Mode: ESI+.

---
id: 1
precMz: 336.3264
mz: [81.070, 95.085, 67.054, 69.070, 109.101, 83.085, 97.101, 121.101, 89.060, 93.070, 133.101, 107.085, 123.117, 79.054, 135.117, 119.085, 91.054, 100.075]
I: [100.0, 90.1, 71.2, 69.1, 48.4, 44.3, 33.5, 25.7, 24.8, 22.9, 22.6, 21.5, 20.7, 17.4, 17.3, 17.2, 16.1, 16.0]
assignment: ["C6H9+", "C7H11+", "C5H7+", "C5H9+", "C8H13+", "C6H11+", "C7H13+", "C9H13+", null, "C7H9+", "C10H13+", "C8H11+", "C9H15+", "C6H7+", "C10H15+", "C9H11+", "C7H7+", "C5H10NO+"]
Tentatively the lipid FA 22:2 amide (C22H41NO, [M+H]+). Eluted at 827 s.

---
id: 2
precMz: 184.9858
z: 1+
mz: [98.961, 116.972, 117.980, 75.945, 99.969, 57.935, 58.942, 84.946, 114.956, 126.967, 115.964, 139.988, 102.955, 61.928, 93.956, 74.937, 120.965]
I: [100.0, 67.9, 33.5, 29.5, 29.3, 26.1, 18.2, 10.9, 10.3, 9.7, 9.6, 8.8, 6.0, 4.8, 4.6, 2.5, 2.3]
Likely inorganic or metal-containing ion. Eluted at 829 s.

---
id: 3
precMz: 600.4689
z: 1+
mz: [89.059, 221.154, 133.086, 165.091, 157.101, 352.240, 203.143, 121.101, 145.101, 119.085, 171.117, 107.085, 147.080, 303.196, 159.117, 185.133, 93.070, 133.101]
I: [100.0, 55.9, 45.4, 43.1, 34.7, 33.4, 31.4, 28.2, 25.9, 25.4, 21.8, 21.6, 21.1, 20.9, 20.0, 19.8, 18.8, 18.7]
assignment: ["C4H9O2+", "C14H21O2+", "C6H13O3+", "C10H13O2+", "C12H13+", null, "C14H19O+", "C9H13+", "C11H13+", "C9H11+", "C13H15+", "C8H11+", "C10H11O+", "C19H27O3+", "C12H15+", "C14H17+", "C7H9+", "C10H13+"]
[M+NH4]+ of C30H62O10; a weak lead is Polidocanol, CCCCCCCCCCCCOCCOCCOCCOCCOCCOCCOCCOCCOCCO or something close to it. Eluted at 852 s.
Structure candidates for C30H62O10 [M+NH4]+, most likely first: Polidocanol, CCCCCCCCCCCCOCCOCCOCCOCCOCCOCCOCCOCCOCCO, p=56%; CCCCCCCOCCOCCOCCOCCOCCOCCOCCOCCOCCOCCCCC, p=3%; CCCCCCOCCOCCOCCOCCOCCOCCOCCOCCOCCOCCCCCC, p=3%; none of these, p=38%

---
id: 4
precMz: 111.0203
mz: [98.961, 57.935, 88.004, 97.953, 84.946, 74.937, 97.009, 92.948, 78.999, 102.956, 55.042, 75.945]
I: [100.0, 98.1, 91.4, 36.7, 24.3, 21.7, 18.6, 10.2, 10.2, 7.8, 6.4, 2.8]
Likely inorganic or metal-containing ion. Eluted at 828 s.

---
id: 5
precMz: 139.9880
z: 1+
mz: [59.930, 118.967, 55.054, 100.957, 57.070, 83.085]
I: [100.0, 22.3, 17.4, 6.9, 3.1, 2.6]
Likely inorganic or metal-containing ion. A better scan would help confirm this. Eluted at 833 s.

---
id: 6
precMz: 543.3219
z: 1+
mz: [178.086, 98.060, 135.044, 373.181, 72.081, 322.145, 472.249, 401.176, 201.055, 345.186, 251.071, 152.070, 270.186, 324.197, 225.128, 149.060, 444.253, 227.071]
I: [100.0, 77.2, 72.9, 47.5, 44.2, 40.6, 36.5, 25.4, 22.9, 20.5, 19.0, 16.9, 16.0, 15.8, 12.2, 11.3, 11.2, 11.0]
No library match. Tentative formulas, best first: C34H43N2O4+, score 0.41. Low-mass fragments fit 152.070 C8H10NO2+, 98.060 C5H8NO+, 72.081 C4H10N+. Eluted at 834 s.

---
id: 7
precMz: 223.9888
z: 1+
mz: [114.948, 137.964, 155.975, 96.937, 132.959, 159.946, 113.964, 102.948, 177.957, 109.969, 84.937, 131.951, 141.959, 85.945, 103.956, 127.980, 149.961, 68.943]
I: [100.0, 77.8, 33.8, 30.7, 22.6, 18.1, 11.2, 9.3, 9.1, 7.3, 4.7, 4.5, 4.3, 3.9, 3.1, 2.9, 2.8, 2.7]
Likely inorganic or metal-containing ion. Eluted at 838 s.

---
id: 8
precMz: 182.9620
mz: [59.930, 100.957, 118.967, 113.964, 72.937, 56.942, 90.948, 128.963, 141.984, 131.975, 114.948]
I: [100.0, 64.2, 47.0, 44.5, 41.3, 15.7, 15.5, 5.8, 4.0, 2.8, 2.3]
Likely inorganic or metal-containing ion. Eluted at 842 s.

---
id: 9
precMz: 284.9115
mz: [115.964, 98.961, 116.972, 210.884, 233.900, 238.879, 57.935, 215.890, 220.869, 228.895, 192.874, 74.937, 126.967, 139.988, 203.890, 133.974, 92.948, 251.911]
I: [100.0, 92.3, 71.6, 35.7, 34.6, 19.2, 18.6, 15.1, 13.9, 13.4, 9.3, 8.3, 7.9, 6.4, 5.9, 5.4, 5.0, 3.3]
Likely inorganic or metal-containing ion. Eluted at 836 s.

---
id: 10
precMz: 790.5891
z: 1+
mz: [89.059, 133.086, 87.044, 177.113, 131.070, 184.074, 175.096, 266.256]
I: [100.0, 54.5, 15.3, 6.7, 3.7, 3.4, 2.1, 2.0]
assignment: ["C4H9O2+", "C6H13O3+", "C4H7O2+", "C8H17O4+", null, null, null, null]
Best ion formula, uncertain: C39H84NO14+. Eluted at 852 s.
Structure candidates for C39H80O14 [M+NH4]+, most likely first: CCCCCCCCCCCCCOCCOCCOCCOCCOCCOCCOCCOCCOCCOCCOCCOCCOCCO, p=47%; none of these, p=53%

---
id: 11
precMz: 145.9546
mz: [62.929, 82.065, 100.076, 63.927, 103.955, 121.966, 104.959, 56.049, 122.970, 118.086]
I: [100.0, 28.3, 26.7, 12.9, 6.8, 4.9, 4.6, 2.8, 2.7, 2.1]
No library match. No confident formula. Eluted at 842 s.

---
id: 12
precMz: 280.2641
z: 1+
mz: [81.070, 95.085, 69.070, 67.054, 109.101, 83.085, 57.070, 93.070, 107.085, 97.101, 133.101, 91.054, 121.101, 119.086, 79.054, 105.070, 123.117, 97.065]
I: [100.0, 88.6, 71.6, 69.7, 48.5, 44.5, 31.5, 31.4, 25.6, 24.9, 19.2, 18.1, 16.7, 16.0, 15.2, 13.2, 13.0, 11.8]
assignment: ["C6H9+", "C7H11+", "C5H9+", "C5H7+", "C8H13+", "C6H11+", "C4H9+", "C7H9+", "C8H11+", "C7H13+", "C10H13+", "C7H7+", "C9H13+", "C9H11+", "C6H7+", "C8H9+", "C9H15+", "C6H9O+"]
Composition C18H34NO+; not identified further. Likely class: Fatty Acyls. Eluted at 832 s.

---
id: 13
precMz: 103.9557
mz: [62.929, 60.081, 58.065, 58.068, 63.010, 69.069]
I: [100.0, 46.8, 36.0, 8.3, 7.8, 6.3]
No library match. No confident formula. Eluted at 842 s.

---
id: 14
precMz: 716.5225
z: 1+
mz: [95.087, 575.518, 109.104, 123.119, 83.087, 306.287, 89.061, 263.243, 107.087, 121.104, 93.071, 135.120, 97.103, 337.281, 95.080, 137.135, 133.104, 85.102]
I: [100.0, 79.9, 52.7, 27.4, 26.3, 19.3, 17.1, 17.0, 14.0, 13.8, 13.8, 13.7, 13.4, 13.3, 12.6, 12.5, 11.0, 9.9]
Composition C39H75NO8P+; not identified further. Much of the strong signal is not assigned to this ion. Eluted at 847 s.

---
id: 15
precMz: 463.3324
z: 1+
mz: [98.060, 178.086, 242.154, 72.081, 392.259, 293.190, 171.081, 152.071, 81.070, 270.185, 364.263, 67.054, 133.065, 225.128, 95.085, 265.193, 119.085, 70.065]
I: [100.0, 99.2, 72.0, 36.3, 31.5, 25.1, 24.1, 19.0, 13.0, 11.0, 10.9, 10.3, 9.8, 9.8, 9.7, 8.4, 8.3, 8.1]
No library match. Tentative formulas, best first: C30H43N2O2+, score 0.72. If C30H43N2O2+: assigned ions: 392.259 C26H34NO2+, 364.263 C25H34NO+, 293.190 C21H25O+, 270.185 C18H24NO+, 242.154 C16H20NO+, 225.128 C16H17O+, 178.086 C10H12NO2+, 171.081 C12H11O+, 152.071 C8H10NO2+, 133.065 C9H9O+, 119.085 C9H11+, 98.060 C5H8NO+, 95.085 C7H11+, 81.070 C6H9+, 72.081 C4H10N+, 70.065 C4H8N+, 67.054 C5H7+. Eluted at 853 s.

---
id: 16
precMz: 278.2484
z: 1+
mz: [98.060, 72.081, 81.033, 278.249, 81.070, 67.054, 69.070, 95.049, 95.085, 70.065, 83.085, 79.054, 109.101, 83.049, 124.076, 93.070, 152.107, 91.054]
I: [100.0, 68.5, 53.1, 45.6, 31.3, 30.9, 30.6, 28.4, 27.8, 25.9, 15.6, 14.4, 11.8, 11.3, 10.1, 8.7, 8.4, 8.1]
assignment: ["C5H8NO+", "C4H10N+", "C5H5O+", "C18H32NO+ (precursor)", "C6H9+", "C5H7+", "C5H9+", "C6H7O+", "C7H11+", "C4H8N+", "C6H11+", "C6H7+", "C8H13+", "C5H7O+", "C7H10NO+", "C7H9+", "C9H14NO+", "C7H7+"]
Tentatively the lipid FA 14:2 amide of pyrrolidine (C18H31NO, [M+H]+). Eluted at 852 s.

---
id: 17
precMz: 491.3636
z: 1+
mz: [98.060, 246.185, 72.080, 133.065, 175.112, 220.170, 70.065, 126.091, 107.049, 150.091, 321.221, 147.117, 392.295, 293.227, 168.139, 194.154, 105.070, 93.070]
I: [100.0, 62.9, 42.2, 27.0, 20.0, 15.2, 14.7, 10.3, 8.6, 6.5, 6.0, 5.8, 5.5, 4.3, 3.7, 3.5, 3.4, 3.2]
assignment: ["C5H8NO+", "C16H24NO+", "C4H10N+", "C9H9O+", "C12H15O+", "C14H22NO+", "C4H8N+", "C7H12NO+", "C7H7O+", "C9H12NO+", "C23H29O+", "C11H15+", "C27H38NO+ (C5H9NO lost)", "C22H29+", null, null, null, null]
Best ion formula, uncertain: C32H47N2O2+. Eluted at 830 s.

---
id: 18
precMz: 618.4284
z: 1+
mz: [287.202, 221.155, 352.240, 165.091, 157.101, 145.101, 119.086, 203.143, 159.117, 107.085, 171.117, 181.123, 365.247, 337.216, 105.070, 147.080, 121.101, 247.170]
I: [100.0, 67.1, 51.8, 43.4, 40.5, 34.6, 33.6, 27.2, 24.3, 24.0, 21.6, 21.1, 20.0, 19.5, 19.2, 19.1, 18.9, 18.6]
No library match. Tentative formulas, best first: C36H61NO5P+, score 0.23. Low-mass fragments fit 171.117 C13H15+, 165.091 C10H13O2+, 159.117 C12H15+, 157.101 C12H13+, 145.101 C11H13+, 121.101 C9H13+, 119.086 C9H11+, 107.085 C8H11+, 105.070 C8H9+. Eluted at 829 s.

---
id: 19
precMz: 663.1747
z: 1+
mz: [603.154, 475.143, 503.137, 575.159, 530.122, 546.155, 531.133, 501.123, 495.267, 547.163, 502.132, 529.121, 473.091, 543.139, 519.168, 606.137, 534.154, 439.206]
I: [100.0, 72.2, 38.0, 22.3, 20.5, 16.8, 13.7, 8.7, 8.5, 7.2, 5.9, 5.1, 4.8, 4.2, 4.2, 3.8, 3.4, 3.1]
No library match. No confident formula. Neutral losses: C2H4O2 to 603.154, C5H8O4 to 531.133. Eluted at 825 s.

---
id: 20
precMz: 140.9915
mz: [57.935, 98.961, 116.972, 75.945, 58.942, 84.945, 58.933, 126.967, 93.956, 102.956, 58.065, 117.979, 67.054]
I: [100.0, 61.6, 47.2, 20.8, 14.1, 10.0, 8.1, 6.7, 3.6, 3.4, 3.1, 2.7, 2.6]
Likely inorganic or metal-containing ion. Eluted at 839 s.

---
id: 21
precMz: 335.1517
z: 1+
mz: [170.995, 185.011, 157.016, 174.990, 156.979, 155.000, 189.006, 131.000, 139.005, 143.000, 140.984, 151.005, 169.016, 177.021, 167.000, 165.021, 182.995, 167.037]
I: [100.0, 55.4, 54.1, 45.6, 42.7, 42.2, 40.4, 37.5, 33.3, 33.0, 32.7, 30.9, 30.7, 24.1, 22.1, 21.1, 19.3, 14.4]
Probably not a sample metabolite as such: nickel adduct ion, NiC16H27N3O+. A better scan would help confirm this. Eluted at 849 s.

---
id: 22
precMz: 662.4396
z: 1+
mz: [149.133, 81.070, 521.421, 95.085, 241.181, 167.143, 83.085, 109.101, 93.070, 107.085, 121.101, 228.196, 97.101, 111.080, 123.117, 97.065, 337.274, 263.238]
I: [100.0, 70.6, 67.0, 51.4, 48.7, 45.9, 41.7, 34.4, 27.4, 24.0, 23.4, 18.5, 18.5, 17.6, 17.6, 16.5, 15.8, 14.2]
assignment: ["C11H17+", "C6H9+", "C32H57O5+", "C7H11+", "C14H25O3+", "C11H19O+", "C6H11+", "C8H13+", "C7H9+", "C8H11+", "C9H13+", "C13H26NO2+", "C7H13+", "C7H11O+", "C9H15+", "C6H9O+", "C21H37O3+", null]
Best ion formula, uncertain: C34H65NO9P+. Eluted at 831 s.

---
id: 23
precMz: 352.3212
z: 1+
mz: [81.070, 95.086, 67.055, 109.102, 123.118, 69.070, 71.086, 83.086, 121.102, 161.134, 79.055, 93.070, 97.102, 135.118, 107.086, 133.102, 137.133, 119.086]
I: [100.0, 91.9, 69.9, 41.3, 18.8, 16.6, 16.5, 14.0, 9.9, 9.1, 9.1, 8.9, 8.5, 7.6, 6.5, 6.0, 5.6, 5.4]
assignment: ["C6H9+", "C7H11+", "C5H7+", "C8H13+", "C9H15+", "C5H9+", "C5H11+", "C6H11+", "C9H13+", null, "C6H7+", "C7H9+", "C7H13+", null, "C8H11+", null, null, "C9H11+"]
Likely formula C22H38O2 ([M+NH4]+, ion C22H42NO2+). Eluted at 847 s.

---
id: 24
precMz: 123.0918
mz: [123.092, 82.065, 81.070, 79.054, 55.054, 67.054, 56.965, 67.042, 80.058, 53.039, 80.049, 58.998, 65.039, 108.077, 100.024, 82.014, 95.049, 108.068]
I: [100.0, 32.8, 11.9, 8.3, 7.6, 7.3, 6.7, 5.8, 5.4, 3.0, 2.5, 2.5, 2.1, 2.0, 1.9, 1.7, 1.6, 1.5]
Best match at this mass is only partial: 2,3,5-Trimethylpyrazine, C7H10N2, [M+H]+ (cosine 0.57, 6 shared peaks). Tentative formulas, best first: C7H11N2+, score 0.36. Low-mass fragments fit 82.065 C5H8N+, 81.070 C6H9+, 80.049 C5H6N+, 79.054 C6H7+, 67.054 C5H7+, 65.039 C5H5+, 55.054 C4H7+, 53.039 C4H5+. Eluted at 833 s.

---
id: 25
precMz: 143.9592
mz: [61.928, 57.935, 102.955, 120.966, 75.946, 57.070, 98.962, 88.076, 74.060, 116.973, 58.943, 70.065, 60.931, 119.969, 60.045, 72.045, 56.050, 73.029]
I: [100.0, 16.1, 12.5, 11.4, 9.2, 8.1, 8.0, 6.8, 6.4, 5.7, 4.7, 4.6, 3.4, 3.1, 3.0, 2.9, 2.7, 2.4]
Likely inorganic or metal-containing ion. Eluted at 838 s.

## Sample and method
Organism: Piper
Acquired on: Orbitrap ID-X
Preparation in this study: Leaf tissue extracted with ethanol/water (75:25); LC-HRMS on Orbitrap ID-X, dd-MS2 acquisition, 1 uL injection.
Material: leaf
Method: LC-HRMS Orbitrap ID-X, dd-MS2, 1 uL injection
Extract: ethanol/water 75:25
Dataset: Piper Plants LC-HRMS Screening
